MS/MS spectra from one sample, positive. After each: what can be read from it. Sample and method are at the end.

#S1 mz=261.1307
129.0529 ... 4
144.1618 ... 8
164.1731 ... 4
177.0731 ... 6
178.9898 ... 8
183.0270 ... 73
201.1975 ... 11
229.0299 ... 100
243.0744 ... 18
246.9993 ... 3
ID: Composition C10H22NaO6+; not identified further. This ion alone may not settle the call. Some main peaks are unassigned, so the spectrum may be mixed. tR 155 s.

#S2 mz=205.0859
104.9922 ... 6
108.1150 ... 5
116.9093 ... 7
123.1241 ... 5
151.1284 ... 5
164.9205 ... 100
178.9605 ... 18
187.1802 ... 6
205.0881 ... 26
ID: Likely inorganic or metal-containing ion. This scan alone may not settle the call. tR 8 s.

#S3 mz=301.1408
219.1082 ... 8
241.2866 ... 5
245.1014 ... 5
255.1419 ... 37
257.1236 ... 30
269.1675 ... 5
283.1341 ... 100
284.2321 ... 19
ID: Composition C16H22NaO4+; not identified further. This ion alone may not settle the call. tR 156 s.

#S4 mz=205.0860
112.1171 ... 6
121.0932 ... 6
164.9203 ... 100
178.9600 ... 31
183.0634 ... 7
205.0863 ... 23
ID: Likely inorganic or metal-containing ion. This scan alone may not settle the call. tR 97 s.

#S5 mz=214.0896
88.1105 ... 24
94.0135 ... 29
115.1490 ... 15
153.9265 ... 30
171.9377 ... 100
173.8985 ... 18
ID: Ion formula probably C10H16NO2S+. This scan alone may not settle the call. Some main peaks are unassigned, so the spectrum may be mixed. tR 51 s.

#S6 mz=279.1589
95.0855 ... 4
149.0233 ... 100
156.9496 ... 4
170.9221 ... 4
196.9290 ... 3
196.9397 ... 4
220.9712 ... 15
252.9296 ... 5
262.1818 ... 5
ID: Likely formula C16H22O4 ([M+H]+, ion C16H23O4+). Likely class: Benzene and substituted derivatives. tR 116 s.
Peak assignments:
- 149.0233 C8H5O3+
Chance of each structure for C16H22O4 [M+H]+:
- 30% Dibutyl phthalate, CCCCOC(=O)c1ccccc1C(=O)OCCCC
- 11% Diisobutyl phthalate, CC(C)COC(=O)c1ccccc1C(=O)OCC(C)C
- 8% MEHP, CCCCC(CC)COC(=O)c1ccccc1C(=O)O
- 5% Octyl hydrogen phthalate, CCCCCCCCOC(=O)c1ccccc1C(=O)O
- 46% not listed

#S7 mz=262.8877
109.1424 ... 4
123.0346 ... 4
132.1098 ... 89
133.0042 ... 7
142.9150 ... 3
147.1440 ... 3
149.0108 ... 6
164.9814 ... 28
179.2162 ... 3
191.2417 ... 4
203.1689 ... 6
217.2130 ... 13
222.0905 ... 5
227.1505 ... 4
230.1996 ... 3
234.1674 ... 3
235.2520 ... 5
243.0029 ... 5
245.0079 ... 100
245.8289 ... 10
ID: Likely inorganic or metal-containing ion. This scan alone may not settle the call. tR 139 s.

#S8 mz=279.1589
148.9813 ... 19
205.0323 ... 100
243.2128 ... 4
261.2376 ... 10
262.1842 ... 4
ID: Composition C16H23O4+; not identified further. This scan alone may not settle the call. Some main peaks are unassigned, so the spectrum may be mixed. tR 16 s.

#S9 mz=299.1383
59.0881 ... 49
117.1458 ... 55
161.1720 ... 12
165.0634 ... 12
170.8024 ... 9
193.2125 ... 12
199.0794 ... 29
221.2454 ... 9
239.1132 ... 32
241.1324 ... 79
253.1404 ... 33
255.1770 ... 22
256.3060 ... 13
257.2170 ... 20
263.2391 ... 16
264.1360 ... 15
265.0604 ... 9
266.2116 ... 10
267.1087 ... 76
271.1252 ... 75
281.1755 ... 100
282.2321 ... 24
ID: Ion formula probably C17H19N2O3+. This scan alone may not settle the call. Some main peaks are unassigned, so the spectrum may be mixed. tR 140 s.

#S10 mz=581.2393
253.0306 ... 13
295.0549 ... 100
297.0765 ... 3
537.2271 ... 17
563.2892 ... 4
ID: Ion formula probably C33H33N4O6+. This scan alone may not settle the call. tR 142 s.
Peak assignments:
- 537.2271 C32H31N3O5+•

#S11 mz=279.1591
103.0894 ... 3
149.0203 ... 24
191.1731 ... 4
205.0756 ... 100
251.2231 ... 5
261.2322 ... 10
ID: Composition C16H23O4+; not identified further. This scan alone may not settle the call. Some main peaks are unassigned, so the spectrum may be mixed. tR 159 s.

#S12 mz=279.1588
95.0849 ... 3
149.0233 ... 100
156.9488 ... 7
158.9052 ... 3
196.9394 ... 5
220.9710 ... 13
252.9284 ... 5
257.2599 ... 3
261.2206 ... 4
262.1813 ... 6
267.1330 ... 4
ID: Likely formula C16H22O4 ([M+H]+, ion C16H23O4+). This scan alone may not settle the call. tR 78 s.
Peak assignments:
- 149.0233 C8H5O3+
Chance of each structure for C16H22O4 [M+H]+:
- 22% Dibutyl phthalate, CCCCOC(=O)c1ccccc1C(=O)OCCCC
- 7% Diisobutyl phthalate, CC(C)COC(=O)c1ccccc1C(=O)OCC(C)C
- 5% Octyl hydrogen phthalate, CCCCCCCCOC(=O)c1ccccc1C(=O)O
- 66% not listed

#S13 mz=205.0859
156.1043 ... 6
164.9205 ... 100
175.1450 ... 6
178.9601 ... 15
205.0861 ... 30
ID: Likely inorganic or metal-containing ion. This scan alone may not settle the call. tR 59 s.

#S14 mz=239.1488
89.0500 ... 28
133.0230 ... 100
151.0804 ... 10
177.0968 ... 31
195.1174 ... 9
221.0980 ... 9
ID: Composition C10H23O6+; not identified further. This scan alone may not settle the call. Some main peaks are unassigned, so the spectrum may be mixed. tR 149 s.

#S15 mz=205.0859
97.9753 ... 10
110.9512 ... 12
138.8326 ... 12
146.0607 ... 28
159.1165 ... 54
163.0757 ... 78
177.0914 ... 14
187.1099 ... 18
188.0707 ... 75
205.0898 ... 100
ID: Composition C12H13O3+; not identified further. This scan alone may not settle the call. tR 135 s.

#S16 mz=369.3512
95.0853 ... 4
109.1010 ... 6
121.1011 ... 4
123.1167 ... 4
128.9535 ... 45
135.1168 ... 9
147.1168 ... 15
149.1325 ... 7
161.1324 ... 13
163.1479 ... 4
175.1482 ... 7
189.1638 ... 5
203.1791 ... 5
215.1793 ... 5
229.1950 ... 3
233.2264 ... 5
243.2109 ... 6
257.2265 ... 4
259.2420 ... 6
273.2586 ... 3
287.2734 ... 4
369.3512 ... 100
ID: [M+H-H2O]+ of C27H46O; best candidate, uncertain: Cholesterol, CC(C)CCCC(C)C1CCC2C3CC=C4CC(O)CCC4(C)C3CCC12C. tR 83 s.
Peak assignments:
- 95.0853 C7H11+
- 109.1010 C8H13+
- 121.1011 C9H13+
- 123.1167 C9H15+
- 135.1168 C10H15+
- 147.1168 C11H15+
- 149.1325 C11H17+
- 161.1324 C12H17+
- 163.1479 C12H19+
- 175.1482 C13H19+
- 189.1638 C14H21+
- 203.1791 C15H23+
- 215.1793 C16H23+
- 229.1950 C17H25+
- 233.2264 C17H29+
- 243.2109 C18H27+
- 257.2265 C19H29+
- 259.2420 C19H31+
- 287.2734 C21H35+ (C6H10 lost)
- 369.3512 C27H45+ (precursor)
Chance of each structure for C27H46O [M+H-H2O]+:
- 59% Cholesterol, CC(C)CCCC(C)C1CCC2C3CC=C4CC(O)CCC4(C)C3CCC12C
- 41% not listed

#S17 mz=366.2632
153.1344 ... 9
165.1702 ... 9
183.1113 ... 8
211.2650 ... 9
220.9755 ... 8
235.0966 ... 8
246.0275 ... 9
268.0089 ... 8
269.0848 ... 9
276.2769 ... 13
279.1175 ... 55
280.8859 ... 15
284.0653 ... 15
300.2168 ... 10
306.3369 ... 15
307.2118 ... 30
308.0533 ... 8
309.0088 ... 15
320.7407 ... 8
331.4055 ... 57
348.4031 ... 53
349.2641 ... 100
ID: Ion formula probably C21H36NO4+. Some main peaks are unassigned, so the spectrum may be mixed. tR 128 s.

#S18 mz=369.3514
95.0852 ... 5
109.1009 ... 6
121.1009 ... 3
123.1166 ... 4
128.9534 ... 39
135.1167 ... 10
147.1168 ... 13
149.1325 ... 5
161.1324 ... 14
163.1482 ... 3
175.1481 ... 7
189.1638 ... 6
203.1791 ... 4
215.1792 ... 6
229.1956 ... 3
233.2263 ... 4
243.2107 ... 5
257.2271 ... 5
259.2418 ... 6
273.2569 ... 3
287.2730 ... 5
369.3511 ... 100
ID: [M+H-H2O]+ of C27H46O; best candidate, uncertain: Cholesterol, CC(C)CCCC(C)C1CCC2C3CC=C4CC(O)CCC4(C)C3CCC12C. tR 6 s.
Peak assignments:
- 95.0852 C7H11+
- 109.1009 C8H13+
- 121.1009 C9H13+
- 123.1166 C9H15+
- 135.1167 C10H15+
- 147.1168 C11H15+
- 149.1325 C11H17+
- 161.1324 C12H17+
- 163.1482 C12H19+
- 175.1481 C13H19+
- 189.1638 C14H21+
- 203.1791 C15H23+
- 215.1792 C16H23+
- 229.1956 C17H25+
- 233.2263 C17H29+
- 243.2107 C18H27+
- 257.2271 C19H29+
- 259.2418 C19H31+
- 273.2569 C20H33+ (C7H12 lost)
- 287.2730 C21H35+ (C6H10 lost)
- 369.3511 C27H45+ (precursor)
Chance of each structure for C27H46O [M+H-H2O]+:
- 59% Cholesterol, CC(C)CCCC(C)C1CCC2C3CC=C4CC(O)CCC4(C)C3CCC12C
- 41% not listed

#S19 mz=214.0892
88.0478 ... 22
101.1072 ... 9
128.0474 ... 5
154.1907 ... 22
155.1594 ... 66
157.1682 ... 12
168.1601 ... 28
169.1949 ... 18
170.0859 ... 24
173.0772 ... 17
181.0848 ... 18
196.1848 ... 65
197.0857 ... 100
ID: Ion formula probably C10H16NO2S+. Some main peaks are unassigned, so the spectrum may be mixed. tR 76 s.

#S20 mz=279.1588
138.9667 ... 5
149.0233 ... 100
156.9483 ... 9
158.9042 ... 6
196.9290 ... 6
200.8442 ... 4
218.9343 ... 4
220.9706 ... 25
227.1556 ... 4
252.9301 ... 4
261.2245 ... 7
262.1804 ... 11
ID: Likely formula C16H22O4 ([M+H]+, ion C16H23O4+). This scan alone may not settle the call. tR 53 s.
Peak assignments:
- 149.0233 C8H5O3+
Chance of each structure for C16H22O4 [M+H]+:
- 30% Dibutyl phthalate, CCCCOC(=O)c1ccccc1C(=O)OCCCC
- 10% Diisobutyl phthalate, CC(C)COC(=O)c1ccccc1C(=O)OCC(C)C
- 7% MEHP, CCCCC(CC)COC(=O)c1ccccc1C(=O)O
- 5% Octyl hydrogen phthalate, CCCCCCCCOC(=O)c1ccccc1C(=O)O
- 48% not listed

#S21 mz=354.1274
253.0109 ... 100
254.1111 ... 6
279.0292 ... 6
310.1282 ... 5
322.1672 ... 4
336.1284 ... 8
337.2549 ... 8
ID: Ion formula probably C16H21FN3O3S+. This scan alone may not settle the call. Some main peaks are unassigned, so the spectrum may be mixed. tR 168 s.

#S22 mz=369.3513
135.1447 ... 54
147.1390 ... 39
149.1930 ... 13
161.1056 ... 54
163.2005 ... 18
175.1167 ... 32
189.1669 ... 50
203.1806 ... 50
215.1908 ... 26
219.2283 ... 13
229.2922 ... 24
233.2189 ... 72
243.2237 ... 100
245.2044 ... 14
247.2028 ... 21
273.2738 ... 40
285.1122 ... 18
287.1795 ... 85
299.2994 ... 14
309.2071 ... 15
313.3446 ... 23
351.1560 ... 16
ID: Composition C27H45+; not identified further. This scan alone may not settle the call. Some main peaks are unassigned, so the spectrum may be mixed. tR 121 s.

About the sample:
Mass spectrometer: LTQ Velos ETD
Study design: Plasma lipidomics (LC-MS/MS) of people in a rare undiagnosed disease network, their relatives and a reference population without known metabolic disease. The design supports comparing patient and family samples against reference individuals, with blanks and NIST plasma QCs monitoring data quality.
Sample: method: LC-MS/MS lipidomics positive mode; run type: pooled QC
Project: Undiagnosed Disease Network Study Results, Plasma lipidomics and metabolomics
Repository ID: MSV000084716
